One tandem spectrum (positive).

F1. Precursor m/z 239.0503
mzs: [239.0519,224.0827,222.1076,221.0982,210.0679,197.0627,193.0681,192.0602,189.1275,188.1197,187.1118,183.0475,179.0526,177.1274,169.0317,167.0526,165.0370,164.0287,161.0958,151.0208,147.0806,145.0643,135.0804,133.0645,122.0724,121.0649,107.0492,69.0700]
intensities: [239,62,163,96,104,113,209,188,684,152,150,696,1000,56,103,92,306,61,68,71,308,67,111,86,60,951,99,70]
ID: Ion C13H12NaOS+, likely [M+Na]+ of C13H12OS; structure open. Another ion of the same compound would help confirm this. (p = 0.74). RT = 3.9 min.
Peaks: 239.0519: C13H12NaOS+ (precursor); 179.0526: C10H11OS+; 167.0526: C9H11OS+; 165.0370: C9H9OS+; 151.0208: C8H7OS+; 147.0806: C10H11O+; 145.0643: C10H9O+; 135.0804: C9H11O+; 133.0645: C9H9O+; 121.0649: C8H9O+; 107.0492: C7H7O+; 69.0700: C5H9+

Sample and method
Source given for the study: environmental samples
Instrument: Q Exactive
Preparation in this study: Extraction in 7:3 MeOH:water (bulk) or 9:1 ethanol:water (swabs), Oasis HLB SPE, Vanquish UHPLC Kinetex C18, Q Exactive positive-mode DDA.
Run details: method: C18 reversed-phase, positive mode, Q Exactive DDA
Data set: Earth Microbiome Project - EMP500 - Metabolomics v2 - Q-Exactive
